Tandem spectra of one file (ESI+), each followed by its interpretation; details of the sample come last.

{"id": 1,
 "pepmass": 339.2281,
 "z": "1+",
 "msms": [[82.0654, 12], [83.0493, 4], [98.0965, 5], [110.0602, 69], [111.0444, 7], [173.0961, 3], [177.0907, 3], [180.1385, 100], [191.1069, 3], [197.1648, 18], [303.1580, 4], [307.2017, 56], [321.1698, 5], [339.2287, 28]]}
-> Likely formula C18H30N2O4 ([M+H]+, ion C18H31N2O4+). Estimated probability 0.86. Eluted at 6.4 min.
Peaks: 339.2287 C18H31N2O4+ (precursor); 307.2017 C17H27N2O3+; 197.1648 C11H21N2O+; 180.1385 C11H18NO+; 111.0444 C6H7O2+; 110.0602 C6H8NO+; 98.0965 C6H12N+; 82.0654 C5H8N+

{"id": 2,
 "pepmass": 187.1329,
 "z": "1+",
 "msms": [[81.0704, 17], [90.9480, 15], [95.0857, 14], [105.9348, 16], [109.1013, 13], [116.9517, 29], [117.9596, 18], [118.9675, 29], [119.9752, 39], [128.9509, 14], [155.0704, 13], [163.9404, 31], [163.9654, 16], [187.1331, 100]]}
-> Composition C10H19O3+; not identified further. This scan alone may not settle the call. Some main peaks are unassigned, so the spectrum may be mixed. Eluted at 6.4 min.

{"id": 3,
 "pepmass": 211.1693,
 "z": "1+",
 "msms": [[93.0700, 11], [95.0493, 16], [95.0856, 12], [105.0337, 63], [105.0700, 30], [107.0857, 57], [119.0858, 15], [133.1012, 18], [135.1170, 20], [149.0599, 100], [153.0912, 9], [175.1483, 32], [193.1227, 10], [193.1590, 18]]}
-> Likely formula C13H22O2 ([M+H]+, ion C13H23O2+). Estimated probability 0.92. Eluted at 6.4 min.
Peaks: 193.1590 C13H21O+; 175.1483 C13H19+; 153.0912 C9H13O2+; 135.1170 C10H15+; 133.1012 C10H13+; 107.0857 C8H11+; 105.0700 C8H9+; 95.0856 C7H11+; 95.0493 C6H7O+; 93.0700 C7H9+

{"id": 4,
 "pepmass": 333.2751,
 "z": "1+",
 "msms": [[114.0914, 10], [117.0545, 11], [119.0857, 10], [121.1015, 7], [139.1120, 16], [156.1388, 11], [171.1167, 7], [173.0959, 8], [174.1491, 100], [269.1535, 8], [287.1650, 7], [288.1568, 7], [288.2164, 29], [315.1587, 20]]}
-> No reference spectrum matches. Candidate ion formulas, none certain: C17H37N2O4+ 0.36. Mass differences fit C2H7N to 288.2164. Small ions: 174.1491 C9H20NO2+, 156.1388 C9H18NO+, 139.1120 C9H15O+, 121.1015 C9H13+, 119.0857 C9H11+, 117.0545 C5H9O3+, 114.0914 C6H12NO+. Eluted at 6.4 min.

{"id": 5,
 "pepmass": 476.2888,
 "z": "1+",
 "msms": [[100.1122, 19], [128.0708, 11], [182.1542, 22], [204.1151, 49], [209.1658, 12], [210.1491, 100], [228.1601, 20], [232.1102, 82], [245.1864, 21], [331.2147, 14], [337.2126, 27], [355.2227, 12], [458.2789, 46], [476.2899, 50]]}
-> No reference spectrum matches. Candidate ion formulas, none certain: C27H39N3NaO3+ 0.23. Mass differences fit H2O to 458.2789. Small ions: 128.0708 C6H10NO2+, 100.1122 C6H14N+. Eluted at 6.4 min.

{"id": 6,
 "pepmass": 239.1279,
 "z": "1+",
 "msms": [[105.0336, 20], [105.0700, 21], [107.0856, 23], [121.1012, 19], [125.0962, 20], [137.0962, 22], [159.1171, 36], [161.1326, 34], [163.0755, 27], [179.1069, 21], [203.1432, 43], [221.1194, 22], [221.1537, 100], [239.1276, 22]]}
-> Likely formula C13H18O4 ([M+H]+, ion C13H19O4+). Estimated probability 0.85. Eluted at 6.5 min.
Peaks: 239.1276 C13H19O4+ (precursor); 179.1069 C11H15O2+; 163.0755 C10H11O2+; 161.1326 C12H17+; 159.1171 C12H15+; 137.0962 C9H13O+; 125.0962 C8H13O+; 121.1012 C9H13+; 107.0856 C8H11+; 105.0700 C8H9+; 105.0336 C7H5O+

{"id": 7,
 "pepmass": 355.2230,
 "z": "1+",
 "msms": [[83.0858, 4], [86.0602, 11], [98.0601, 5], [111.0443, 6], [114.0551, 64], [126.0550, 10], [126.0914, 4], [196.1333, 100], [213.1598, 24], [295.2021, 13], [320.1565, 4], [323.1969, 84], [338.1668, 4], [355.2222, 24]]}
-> Likely formula C18H30N2O5 ([M+H]+, ion C18H31N2O5+). Estimated probability 0.77. Eluted at 6.5 min.
Peaks: 355.2222 C18H31N2O5+ (precursor); 323.1969 C17H27N2O4+; 295.2021 C16H27N2O3+; 213.1598 C11H21N2O2+; 196.1333 C11H18NO2+; 126.0550 C6H8NO2+; 114.0551 C5H8NO2+; 111.0443 C6H7O2+; 98.0601 C5H8NO+; 86.0602 C4H8NO+; 83.0858 C6H11+

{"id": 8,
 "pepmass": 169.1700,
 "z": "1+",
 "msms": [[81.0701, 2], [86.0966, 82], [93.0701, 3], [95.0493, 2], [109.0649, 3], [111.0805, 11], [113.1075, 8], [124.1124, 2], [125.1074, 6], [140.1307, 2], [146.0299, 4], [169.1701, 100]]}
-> Likely formula C10H20N2 ([M+H]+, ion C10H21N2+). Estimated probability 0.86. Eluted at 6.5 min.
Peaks: 169.1701 C10H21N2+ (precursor); 125.1074 C7H13N2+; 113.1075 C6H13N2+; 86.0966 C5H12N+

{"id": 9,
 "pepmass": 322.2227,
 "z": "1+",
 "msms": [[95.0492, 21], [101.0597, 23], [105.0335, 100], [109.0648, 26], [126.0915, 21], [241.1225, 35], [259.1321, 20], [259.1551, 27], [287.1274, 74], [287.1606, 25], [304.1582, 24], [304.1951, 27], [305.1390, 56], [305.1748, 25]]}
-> Tentative composition C15H32NO6+. Eluted at 6.5 min.

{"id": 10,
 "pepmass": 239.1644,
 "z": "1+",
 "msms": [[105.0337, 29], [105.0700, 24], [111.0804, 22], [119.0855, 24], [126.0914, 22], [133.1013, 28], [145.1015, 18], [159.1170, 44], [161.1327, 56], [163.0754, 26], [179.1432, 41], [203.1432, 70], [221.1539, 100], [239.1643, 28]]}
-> Likely formula C14H22O3 ([M+H]+, ion C14H23O3+). Estimated probability 0.73. Eluted at 6.5 min.
Peaks: 239.1643 C14H23O3+ (precursor); 221.1539 C14H21O2+; 203.1432 C14H19O+; 179.1432 C12H19O+; 161.1327 C12H17+; 159.1170 C12H15+; 145.1015 C11H13+; 133.1013 C10H13+; 119.0855 C9H11+; 111.0804 C7H11O+; 105.0700 C8H9+; 105.0337 C7H5O+

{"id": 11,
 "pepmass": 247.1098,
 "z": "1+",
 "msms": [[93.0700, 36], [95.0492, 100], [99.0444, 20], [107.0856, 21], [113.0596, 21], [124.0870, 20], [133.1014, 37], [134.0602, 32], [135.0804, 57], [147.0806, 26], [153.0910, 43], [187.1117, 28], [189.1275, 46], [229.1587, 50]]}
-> Likely formula C13H14N2O3 ([M+H]+, ion C13H15N2O3+). Estimated probability 0.82. Eluted at 6.6 min.
Peaks: 153.0910 C9H13O2+; 147.0806 C10H11O+; 135.0804 C9H11O+; 134.0602 C8H8NO+; 133.1014 C10H13+; 113.0596 C6H9O2+; 107.0856 C8H11+; 99.0444 C5H7O2+; 95.0492 C6H7O+; 93.0700 C7H9+

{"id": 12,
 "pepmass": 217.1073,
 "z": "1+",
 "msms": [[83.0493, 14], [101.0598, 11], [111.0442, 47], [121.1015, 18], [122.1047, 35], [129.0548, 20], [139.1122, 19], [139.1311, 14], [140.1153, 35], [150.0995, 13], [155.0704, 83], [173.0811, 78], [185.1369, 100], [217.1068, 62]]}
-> Tentative composition C10H17O5+. This scan alone may not settle the call. Estimated probability 0.81. Eluted at 6.6 min.
Peaks: 217.1068 C10H17O5+ (precursor); 173.0811 C8H13O4+; 155.0704 C8H11O3+; 139.1122 C9H15O+; 129.0548 C6H9O3+; 121.1015 C9H13+; 111.0442 C6H7O2+; 101.0598 C5H9O2+; 83.0493 C5H7O+

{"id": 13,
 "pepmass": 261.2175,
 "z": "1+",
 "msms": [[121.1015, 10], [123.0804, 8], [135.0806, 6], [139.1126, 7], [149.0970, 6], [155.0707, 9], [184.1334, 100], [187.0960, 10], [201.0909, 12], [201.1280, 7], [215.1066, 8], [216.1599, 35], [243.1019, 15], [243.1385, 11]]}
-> Tentative composition C13H29N2O3+. This ion alone may not settle the call. Estimated probability 0.74. Eluted at 6.6 min.
Peaks: 216.1599 C11H22NO3+; 184.1334 C10H18NO2+; 139.1126 C9H15O+; 135.0806 C9H11O+; 123.0804 C8H11O+; 121.1015 C9H13+

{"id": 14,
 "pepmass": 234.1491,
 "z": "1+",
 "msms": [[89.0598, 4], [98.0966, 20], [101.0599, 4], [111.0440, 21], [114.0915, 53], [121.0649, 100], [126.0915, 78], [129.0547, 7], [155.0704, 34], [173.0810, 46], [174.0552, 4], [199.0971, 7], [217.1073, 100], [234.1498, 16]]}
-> Composition C14H20NO2+; not identified further. Estimated probability 0.99. Eluted at 6.6 min.
Peaks: 234.1498 C14H20NO2+ (precursor); 126.0915 C7H12NO+; 121.0649 C8H9O+; 114.0915 C6H12NO+; 111.0440 C6H7O2+; 101.0599 C5H9O2+; 98.0966 C6H12N+

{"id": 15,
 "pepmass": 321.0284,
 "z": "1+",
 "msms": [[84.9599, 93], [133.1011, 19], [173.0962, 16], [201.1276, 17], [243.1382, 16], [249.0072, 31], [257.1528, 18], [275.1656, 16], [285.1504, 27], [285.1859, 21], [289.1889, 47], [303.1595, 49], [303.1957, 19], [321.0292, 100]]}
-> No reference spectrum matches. No confident formula. Eluted at 6.7 min.

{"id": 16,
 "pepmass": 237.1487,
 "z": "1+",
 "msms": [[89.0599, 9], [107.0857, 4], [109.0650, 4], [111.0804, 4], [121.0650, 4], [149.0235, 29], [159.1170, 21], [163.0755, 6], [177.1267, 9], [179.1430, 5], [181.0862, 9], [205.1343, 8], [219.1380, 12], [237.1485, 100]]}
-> Likely formula C14H20O3 ([M+H]+, ion C14H21O3+). Estimated probability 0.95. Eluted at 6.7 min.
Peaks: 237.1485 C14H21O3+ (precursor); 219.1380 C14H19O2+; 181.0862 C10H13O3+; 179.1430 C12H19O+; 177.1267 C12H17O+; 163.0755 C10H11O2+; 159.1170 C12H15+; 121.0650 C8H9O+; 111.0804 C7H11O+; 109.0650 C7H9O+; 107.0857 C8H11+

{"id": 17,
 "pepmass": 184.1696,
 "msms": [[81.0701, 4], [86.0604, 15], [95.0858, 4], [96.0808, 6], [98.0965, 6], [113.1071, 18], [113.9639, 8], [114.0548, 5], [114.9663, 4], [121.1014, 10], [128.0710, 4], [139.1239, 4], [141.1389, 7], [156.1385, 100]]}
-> Likely formula C11H21NO ([M+H]+, ion C11H22NO+). Estimated probability 0.82. Eluted at 6.7 min.
Peaks: 156.1385 C9H18NO+; 121.1014 C9H13+; 98.0965 C6H12N+; 96.0808 C6H10N+; 95.0858 C7H11+; 86.0604 C4H8NO+

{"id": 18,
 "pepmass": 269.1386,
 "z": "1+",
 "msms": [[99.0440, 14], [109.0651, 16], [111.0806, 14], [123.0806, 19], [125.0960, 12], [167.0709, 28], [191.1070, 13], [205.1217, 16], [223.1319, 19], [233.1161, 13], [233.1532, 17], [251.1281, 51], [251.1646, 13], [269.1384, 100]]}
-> Likely formula C14H20O5 ([M+H]+, ion C14H21O5+). Estimated probability 0.85. Eluted at 6.7 min.
Peaks: 269.1384 C14H21O5+ (precursor); 251.1281 C14H19O4+; 205.1217 C13H17O2+; 191.1070 C12H15O2+; 167.0709 C9H11O3+; 125.0960 C8H13O+; 123.0806 C8H11O+; 111.0806 C7H11O+; 109.0651 C7H9O+; 99.0440 C5H7O2+

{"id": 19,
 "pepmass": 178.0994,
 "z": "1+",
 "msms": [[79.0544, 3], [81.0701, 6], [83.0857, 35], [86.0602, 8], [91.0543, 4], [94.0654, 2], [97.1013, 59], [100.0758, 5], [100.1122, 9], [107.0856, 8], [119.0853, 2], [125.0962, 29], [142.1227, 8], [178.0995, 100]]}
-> Tentatively 8-chlorooctanamide, NC(=O)CCCCCCCCl (C8H16ClNO, [M+H]+). Estimated probability 0.64. Eluted at 6.8 min.
Peaks: 178.0995 C8H17ClNO+ (precursor); 142.1227 C8H16NO+; 100.1122 C6H14N+; 100.0758 C5H10NO+; 97.1013 C7H13+; 86.0602 C4H8NO+; 83.0857 C6H11+; 81.0701 C6H9+; 79.0544 C6H7+
Candidates for C8H16ClNO [M+H]+, with the chance of each: 8-chlorooctanamide, NC(=O)CCCCCCCCl, p=0.64; none of these, p=0.36

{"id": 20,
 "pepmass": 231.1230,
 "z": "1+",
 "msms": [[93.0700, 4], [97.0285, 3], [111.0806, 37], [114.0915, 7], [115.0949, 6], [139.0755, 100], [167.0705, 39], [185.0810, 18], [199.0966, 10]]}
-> Likely formula C11H18O5 ([M+H]+, ion C11H19O5+). Estimated probability 0.85. Eluted at 6.8 min.
Peaks: 199.0966 C10H15O4+; 185.0810 C9H13O4+; 167.0705 C9H11O3+; 139.0755 C8H11O2+; 111.0806 C7H11O+

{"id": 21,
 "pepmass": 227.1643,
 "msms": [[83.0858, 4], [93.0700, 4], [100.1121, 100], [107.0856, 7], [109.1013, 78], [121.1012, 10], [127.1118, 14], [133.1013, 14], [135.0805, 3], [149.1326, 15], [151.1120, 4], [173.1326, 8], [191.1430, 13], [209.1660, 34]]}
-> Likely formula C13H22O3 ([M+H]+, ion C13H23O3+). Eluted at 6.8 min.

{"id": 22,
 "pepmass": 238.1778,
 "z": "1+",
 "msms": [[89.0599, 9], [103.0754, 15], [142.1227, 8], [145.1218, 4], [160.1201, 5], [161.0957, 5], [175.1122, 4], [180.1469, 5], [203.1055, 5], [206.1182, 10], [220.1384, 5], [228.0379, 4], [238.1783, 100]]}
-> Composition C12H25NNaO2+; not identified further. This ion alone may not settle the call. Eluted at 6.9 min.

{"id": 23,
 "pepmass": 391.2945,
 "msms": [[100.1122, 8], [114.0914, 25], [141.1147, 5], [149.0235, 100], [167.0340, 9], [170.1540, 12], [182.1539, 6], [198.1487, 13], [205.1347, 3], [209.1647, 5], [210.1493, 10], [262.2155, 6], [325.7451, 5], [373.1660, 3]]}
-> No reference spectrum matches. Candidate ion formulas, none certain: C23H39N2O3+ 0.14. Small ions: 170.1540 C10H20NO+, 114.0914 C6H12NO+, 100.1122 C6H14N+. Eluted at 6.9 min.

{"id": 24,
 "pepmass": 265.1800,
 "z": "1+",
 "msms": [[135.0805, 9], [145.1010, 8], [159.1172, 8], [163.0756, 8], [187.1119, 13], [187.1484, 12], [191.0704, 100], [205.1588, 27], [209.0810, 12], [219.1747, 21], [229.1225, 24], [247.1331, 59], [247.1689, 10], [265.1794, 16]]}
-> Composition C16H25O3+; not identified further. Some main peaks are unassigned, so the spectrum may be mixed. Eluted at 6.9 min.

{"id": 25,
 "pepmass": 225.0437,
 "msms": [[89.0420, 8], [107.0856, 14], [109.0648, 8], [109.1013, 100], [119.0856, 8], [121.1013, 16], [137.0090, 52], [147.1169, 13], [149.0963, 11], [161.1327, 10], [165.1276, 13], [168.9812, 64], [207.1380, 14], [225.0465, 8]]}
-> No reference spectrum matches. No confident formula. Mass differences fit C4H8 to 168.9812. Small ions: 109.0648 C7H9O+. Eluted at 6.9 min.

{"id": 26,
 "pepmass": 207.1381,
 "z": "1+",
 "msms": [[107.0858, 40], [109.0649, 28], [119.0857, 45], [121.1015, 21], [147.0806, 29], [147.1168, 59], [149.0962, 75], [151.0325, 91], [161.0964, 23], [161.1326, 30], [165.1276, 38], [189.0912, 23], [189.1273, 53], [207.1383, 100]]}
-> Composition C13H19O2+; not identified further. Estimated probability 1.00. Eluted at 6.9 min.
Peaks: 207.1383 C13H19O2+ (precursor); 189.1273 C13H17O+; 165.1276 C11H17O+; 161.1326 C12H17+; 161.0964 C11H13O+; 149.0962 C10H13O+; 147.1168 C11H15+; 147.0806 C10H11O+; 121.1015 C9H13+; 119.0857 C9H11+; 109.0649 C7H9O+; 107.0858 C8H11+

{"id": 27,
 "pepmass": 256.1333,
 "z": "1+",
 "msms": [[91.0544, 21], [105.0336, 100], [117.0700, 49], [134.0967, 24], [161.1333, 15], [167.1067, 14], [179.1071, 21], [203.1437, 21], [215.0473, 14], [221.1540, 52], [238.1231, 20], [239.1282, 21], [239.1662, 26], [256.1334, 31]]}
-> [M+H]+ of C16H17NO2; a weak lead is N-Benzoyl-L-phenylalaninol, O=C(NC(CO)Cc1ccccc1)c1ccccc1 or something close to it. Class: Benzene and substituted derivatives. Estimated probability 0.69. Eluted at 7.0 min.
Peaks: 256.1334 C16H18NO2+ (precursor); 238.1231 C16H16NO+; 179.1071 C11H15O2+; 167.1067 C10H15O2+; 134.0967 C9H12N+; 117.0700 C9H9+; 105.0336 C7H5O+; 91.0544 C7H7+
Candidates for C16H17NO2 [M+H]+, with the chance of each: N-Benzoyl-L-phenylalaninol, O=C(NC(CO)Cc1ccccc1)c1ccccc1, p=0.22; none of these, p=0.78

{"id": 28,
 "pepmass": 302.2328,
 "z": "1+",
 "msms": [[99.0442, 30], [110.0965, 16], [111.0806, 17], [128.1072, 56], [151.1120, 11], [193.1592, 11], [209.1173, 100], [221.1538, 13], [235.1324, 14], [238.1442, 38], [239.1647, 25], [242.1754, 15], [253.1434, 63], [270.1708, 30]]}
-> Tentative composition C16H32NO4+. This scan alone may not settle the call. Some main peaks are unassigned, so the spectrum may be mixed. Eluted at 7.0 min.

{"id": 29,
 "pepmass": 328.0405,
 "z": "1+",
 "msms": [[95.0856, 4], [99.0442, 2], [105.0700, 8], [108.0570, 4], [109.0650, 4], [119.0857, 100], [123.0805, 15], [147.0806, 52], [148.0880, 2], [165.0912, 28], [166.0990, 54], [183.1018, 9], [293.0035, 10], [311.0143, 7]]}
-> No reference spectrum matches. Candidate ion formulas, none certain: C14H15ClNO4S+ 0.45. Mass differences fit H2O + NH3 to 293.0035. Small ions: 123.0805 C8H11O+, 119.0857 C9H11+, 105.0700 C8H9+. Eluted at 7.0 min.

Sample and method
Source given for the study: environmental samples
Acquired on: Q Exactive
Study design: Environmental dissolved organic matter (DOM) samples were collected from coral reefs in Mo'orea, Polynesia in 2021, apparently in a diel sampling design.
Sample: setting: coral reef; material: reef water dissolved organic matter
Project: Moorea2021 Diel PearlJam Recharge
